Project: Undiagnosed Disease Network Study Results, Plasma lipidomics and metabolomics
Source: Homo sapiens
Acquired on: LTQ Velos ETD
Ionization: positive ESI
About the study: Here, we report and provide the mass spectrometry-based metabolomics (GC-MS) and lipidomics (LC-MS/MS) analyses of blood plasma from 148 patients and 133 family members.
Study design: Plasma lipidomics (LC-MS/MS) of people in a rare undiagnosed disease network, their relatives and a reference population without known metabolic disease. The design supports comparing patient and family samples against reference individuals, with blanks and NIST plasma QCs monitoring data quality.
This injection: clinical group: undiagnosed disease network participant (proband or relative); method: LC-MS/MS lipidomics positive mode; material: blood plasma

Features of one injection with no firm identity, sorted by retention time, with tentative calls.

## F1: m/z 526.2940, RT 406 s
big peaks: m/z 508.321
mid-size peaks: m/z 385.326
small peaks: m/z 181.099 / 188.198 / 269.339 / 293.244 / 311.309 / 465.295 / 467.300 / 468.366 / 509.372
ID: Tentative composition C30H36N7O2+. A better scan would help confirm this.

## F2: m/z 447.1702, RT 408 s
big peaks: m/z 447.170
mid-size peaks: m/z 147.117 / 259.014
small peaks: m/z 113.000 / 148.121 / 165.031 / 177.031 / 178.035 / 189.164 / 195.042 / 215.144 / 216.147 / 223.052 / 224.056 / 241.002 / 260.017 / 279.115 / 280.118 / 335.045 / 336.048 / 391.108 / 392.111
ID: Losses from the precursor: C4H8 to 391.108. Low-mass fragments fit 147.117 C11H15+.

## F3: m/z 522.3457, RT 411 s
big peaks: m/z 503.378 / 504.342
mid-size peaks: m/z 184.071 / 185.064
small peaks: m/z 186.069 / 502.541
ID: Tentative composition C26H51NO7P+. What was isolated is the M+2 isotope of that ion.

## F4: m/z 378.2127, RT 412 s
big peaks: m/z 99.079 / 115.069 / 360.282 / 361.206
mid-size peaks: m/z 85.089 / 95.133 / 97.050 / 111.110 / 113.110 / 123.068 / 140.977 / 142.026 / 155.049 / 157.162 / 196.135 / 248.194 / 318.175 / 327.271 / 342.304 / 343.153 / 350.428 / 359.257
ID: Tentative composition C17H32NO8+. A better scan would help confirm this.

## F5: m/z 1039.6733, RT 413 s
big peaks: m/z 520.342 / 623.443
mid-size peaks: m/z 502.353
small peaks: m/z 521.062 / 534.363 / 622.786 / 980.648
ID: Tentative composition C52H101N2O14P2+. A better scan would help confirm this. Much of the strong signal is not assigned to this ion.

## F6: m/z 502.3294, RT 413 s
big peaks: m/z 502.330 [C26H49NO6P+ (precursor)]
mid-size peaks: m/z 163.016 [C5H8O4P+] / 443.257 [C23H40O6P+]
small peaks: m/z 95.085 [C7H11+] / 109.101 / 123.117 / 125.000 [C2H6O4P+] / 166.063 / 181.026 [C5H10O5P+] / 184.074 [C5H15NO4P+] / 263.237 [C18H31O+] / 307.264 / 361.275 / 444.261
ID: Probably LPC O-18:4, C26H48NO6P, as [M+H]+. Estimated probability 0.87.

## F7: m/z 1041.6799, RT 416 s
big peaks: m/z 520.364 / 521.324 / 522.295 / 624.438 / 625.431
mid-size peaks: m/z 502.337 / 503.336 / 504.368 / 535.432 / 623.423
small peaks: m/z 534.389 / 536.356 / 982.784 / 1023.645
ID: Tentative composition C52H101N2O14P2+. What was isolated is the M+2 isotope of that ion.

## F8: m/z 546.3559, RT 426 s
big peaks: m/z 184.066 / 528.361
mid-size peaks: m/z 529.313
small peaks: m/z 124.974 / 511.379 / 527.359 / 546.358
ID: Tentative composition C28H53NO7P+. A better scan would help confirm this.
